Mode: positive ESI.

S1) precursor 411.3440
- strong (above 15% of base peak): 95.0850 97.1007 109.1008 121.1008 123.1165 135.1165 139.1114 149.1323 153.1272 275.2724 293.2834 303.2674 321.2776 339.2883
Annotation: Ion formula probably C25H47O4+. Estimated probability 0.74. Retention time: 2629 s.
Peaks:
95.0850 C7H11+
97.1007 C7H13+
109.1008 C8H13+
121.1008 C9H13+
123.1165 C9H15+
135.1165 C10H15+
139.1114 C9H15O+
149.1323 C11H17+
153.1272 C10H17O+
275.2724 C20H35+
293.2834 C20H37O+
321.2776 C21H37O2+ (loss of C4H10O2)
339.2883 C21H39O3+ (loss of C4H8O)

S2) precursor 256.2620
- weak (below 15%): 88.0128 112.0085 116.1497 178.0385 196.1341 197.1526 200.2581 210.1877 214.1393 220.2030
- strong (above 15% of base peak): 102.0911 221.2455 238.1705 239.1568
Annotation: Ion formula probably C16H34NO+. This scan alone may not settle the call. Much of the strong signal is not assigned to this ion. Retention time: 2699 s.

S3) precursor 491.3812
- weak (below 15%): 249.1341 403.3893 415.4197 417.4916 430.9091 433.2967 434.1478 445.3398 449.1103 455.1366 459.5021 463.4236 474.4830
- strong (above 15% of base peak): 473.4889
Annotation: Ion formula probably C29H51N2O4+. This scan alone may not settle the call. Retention time: 2714 s.

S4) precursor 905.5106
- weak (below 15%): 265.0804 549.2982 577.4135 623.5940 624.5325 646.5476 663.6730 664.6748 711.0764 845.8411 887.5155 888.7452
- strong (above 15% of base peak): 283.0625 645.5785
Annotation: Lipid PI 38:6 (C47H79O13P, [M+Na]+); chains and positions are not fixed. This scan alone may not settle the call. Estimated probability 0.91. Retention time: 2622 s.
Peaks:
283.0625 C7H16NaO10+
645.5785 C42H77O4+

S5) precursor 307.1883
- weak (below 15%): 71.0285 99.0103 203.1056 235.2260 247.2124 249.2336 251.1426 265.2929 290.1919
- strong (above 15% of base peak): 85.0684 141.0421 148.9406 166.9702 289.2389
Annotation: Ion formula probably C18H27O4+. Another ion of the same compound would help confirm this. Much of the strong signal is not assigned to this ion. Retention time: 2725 s.

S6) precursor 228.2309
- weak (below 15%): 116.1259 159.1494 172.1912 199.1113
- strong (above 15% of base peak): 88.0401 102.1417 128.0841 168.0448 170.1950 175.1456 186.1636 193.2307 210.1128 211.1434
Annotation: Ion formula probably C14H30NO+. This scan alone may not settle the call. Much of the strong signal is not assigned to this ion. Retention time: 2662 s.

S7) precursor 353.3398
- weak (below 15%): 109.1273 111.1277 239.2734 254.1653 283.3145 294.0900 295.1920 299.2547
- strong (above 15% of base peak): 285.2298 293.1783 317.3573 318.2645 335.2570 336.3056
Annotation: Ion formula probably C23H45O2+. This scan alone may not settle the call. Much of the strong signal is not assigned to this ion. Retention time: 2644 s.

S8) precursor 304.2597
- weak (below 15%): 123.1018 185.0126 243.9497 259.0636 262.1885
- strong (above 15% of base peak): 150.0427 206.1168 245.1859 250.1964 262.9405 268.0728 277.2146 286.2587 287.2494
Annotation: Ion formula C18H35NNaO+; adduct and structure open. Another ion of the same compound would help confirm this. Much of the strong signal is not assigned to this ion. Retention time: 2612 s.

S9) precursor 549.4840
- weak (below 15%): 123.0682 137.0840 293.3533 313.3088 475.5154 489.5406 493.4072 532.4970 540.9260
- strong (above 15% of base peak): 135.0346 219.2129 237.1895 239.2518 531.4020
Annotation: Ion formula C35H65O4+; adduct and structure open. This scan alone may not settle the call. Retention time: 2616 s.

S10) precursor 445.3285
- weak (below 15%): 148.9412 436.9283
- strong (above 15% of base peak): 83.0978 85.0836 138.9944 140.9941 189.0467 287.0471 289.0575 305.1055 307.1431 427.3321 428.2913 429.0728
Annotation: Ion formula probably C28H45O4+. This scan alone may not settle the call. Much of the strong signal is not assigned to this ion. Retention time: 2653 s.

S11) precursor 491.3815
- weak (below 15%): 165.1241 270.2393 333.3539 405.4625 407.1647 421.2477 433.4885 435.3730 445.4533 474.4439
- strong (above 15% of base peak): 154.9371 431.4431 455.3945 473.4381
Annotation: Ion formula probably C29H51N2O4+. This scan alone may not settle the call. Much of the strong signal is not assigned to this ion. Retention time: 2642 s.

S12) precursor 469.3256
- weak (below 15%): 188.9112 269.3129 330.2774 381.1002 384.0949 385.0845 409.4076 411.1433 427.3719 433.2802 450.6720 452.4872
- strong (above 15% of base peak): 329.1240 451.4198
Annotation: Ion formula probably C28H46NaO4+. This scan alone may not settle the call. Retention time: 2631 s.

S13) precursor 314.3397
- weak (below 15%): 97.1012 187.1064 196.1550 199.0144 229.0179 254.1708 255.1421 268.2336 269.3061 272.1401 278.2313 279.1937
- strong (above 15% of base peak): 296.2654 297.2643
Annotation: Ion formula probably C20H44NO+. This scan alone may not settle the call. Retention time: 2625 s.

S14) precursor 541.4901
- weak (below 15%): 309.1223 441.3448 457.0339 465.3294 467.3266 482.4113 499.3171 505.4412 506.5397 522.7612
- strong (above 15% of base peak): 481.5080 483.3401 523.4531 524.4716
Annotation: Ion formula probably C32H65N2O4+. This scan alone may not settle the call. Retention time: 2702 s.

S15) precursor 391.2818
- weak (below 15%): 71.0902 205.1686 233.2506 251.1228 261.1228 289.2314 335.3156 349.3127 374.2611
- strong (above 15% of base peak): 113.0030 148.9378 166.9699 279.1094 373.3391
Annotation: Ion formula probably C24H39O4+. This scan alone may not settle the call. Much of the strong signal is not assigned to this ion. Retention time: 2682 s.

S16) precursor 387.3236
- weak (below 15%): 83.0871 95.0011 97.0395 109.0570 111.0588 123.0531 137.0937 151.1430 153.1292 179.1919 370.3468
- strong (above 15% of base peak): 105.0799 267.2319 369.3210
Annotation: Ion formula probably C26H43O2+. Estimated probability 0.53. Retention time: 2673 s.
Peaks:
267.2319 C17H31O2+

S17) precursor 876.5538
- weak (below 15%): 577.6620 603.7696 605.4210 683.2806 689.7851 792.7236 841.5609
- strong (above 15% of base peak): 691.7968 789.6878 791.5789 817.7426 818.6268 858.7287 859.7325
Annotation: Ion formula probably C45H83NO13P+. Much of the strong signal is not assigned to this ion. Retention time: 2678 s.

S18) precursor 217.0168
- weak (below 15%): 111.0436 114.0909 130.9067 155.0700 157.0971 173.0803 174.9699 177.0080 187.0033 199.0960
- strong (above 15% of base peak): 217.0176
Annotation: Fragments with one fitting formula: 111.0436 C6H7O2+. No formula scored well. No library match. Retention time: 2625 s.

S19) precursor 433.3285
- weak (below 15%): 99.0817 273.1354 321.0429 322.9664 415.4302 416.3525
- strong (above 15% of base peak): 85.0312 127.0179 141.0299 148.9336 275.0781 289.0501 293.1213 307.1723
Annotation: Ion formula probably C27H45O4+. This scan alone may not settle the call. Much of the strong signal is not assigned to this ion. Retention time: 2659 s.

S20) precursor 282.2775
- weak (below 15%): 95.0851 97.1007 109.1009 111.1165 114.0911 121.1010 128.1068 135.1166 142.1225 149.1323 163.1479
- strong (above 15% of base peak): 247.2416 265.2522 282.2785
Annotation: Tentatively the lipid FA 18:1 amide (C18H35NO, [M+H]+). Estimated probability 0.61. Retention time: 2632 s.
Peaks:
95.0851 C7H11+
97.1007 C7H13+
109.1009 C8H13+
111.1165 C8H15+
114.0911 C6H12NO+
121.1010 C9H13+
128.1068 C7H14NO+
135.1166 C10H15+
142.1225 C8H16NO+
149.1323 C11H17+
247.2416 C18H31+ (loss of H2O + NH3)
265.2522 C18H33O+ (loss of NH3)
282.2785 precursor

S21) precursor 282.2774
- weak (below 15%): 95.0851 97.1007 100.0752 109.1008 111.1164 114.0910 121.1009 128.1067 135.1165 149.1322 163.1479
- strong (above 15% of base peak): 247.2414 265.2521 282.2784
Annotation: Tentatively the lipid FA 18:1 amide (C18H35NO, [M+H]+). Estimated probability 0.61. Retention time: 2693 s.
Peaks:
95.0851 C7H11+
97.1007 C7H13+
100.0752 C5H10NO+
109.1008 C8H13+
111.1164 C8H15+
114.0910 C6H12NO+
121.1009 C9H13+
128.1067 C7H14NO+
135.1165 C10H15+
149.1322 C11H17+
247.2414 C18H31+ (loss of H2O + NH3)
265.2521 C18H33O+ (loss of NH3)
282.2784 precursor

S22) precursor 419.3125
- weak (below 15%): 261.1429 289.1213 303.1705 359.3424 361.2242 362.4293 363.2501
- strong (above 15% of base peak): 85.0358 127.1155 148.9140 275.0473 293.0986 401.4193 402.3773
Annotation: Ion formula probably C26H43O4+. Retention time: 2604 s.

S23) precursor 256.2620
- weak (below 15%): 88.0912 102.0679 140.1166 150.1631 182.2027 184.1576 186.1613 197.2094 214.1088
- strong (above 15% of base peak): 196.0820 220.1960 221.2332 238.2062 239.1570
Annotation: Ion formula probably C16H34NO+. This scan alone may not settle the call. Much of the strong signal is not assigned to this ion. Retention time: 2635 s.

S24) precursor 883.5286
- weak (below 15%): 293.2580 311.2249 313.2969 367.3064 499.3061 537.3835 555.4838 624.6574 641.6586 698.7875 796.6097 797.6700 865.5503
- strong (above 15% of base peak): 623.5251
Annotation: Probably PI 38:6, C47H79O13P, as [M+H]+. This scan alone may not settle the call. Estimated probability 0.88. Retention time: 2645 s.
Peaks:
623.5251 C38H71O6+

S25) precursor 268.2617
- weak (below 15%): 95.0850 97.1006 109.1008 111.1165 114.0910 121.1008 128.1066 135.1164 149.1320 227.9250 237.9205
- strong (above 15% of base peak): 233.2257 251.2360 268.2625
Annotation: Probably FA 17:1 amide, C17H33NO, as [M+H]+. Estimated probability 0.80. Retention time: 2620 s.
Peaks:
95.0850 C7H11+
97.1006 C7H13+
109.1008 C8H13+
111.1165 C8H15+
114.0910 C6H12NO+
121.1008 C9H13+
128.1066 C7H14NO+
135.1164 C10H15+
233.2257 C17H29+ (loss of H2O + NH3)
251.2360 C17H31O+ (loss of NH3)
268.2625 precursor

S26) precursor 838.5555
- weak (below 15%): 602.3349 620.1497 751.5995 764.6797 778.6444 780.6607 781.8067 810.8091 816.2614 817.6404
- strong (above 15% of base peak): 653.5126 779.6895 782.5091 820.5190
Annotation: Ion formula probably C46H81NO10P+. Retention time: 2652 s.

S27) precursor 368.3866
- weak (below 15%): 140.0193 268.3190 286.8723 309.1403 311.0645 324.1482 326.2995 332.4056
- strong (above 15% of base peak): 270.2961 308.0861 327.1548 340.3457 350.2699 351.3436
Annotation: Ion formula probably C24H50NO+. This scan alone may not settle the call. Retention time: 2657 s.

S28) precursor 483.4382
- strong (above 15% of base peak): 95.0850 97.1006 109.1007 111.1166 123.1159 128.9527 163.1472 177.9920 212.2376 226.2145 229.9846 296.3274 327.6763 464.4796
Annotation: Ion formula probably C30H59O4+. Estimated probability 0.55. Retention time: 2689 s.
Peaks:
95.0850 C7H11+
97.1006 C7H13+
109.1007 C8H13+
111.1166 C8H15+
123.1159 C9H15+
163.1472 C12H19+
Chance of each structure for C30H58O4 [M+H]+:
CCCCCCCCCCC(O)C1CCC(C2CCC(C(O)CCCCCCCCCC)O2)O1: 12%
CCCCCCCCCCCCCCC(O)C1CCC(C2CCC(C(O)CCCCCC)O2)O1: 4%
CCCCCCCCCCCCC(O)C1CCC(C2CCC(C(O)CCCCCCCC)O2)O1: 4%
29-methoxy-29-oxononacosanoic acid, COC(=O)CCCCCCCCCCCCCCCCCCCCCCCCCCCC(=O)O: 3%
none of these: 77%

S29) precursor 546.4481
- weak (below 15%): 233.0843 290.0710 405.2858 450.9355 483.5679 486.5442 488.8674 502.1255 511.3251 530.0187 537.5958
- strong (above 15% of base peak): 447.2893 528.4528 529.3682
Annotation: Ion formula probably C34H60NO4+. This scan alone may not settle the call. Much of the strong signal is not assigned to this ion. Retention time: 2705 s.

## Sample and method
Species: Homo sapiens
Mass spectrometer: LTQ Orbitrap Velos
Treatment: MERS-CoV delta16 mutant infection
Method: lipidomics, positive mode
Time: 24 hours
Material: Calu-3 2B4 cells
Project: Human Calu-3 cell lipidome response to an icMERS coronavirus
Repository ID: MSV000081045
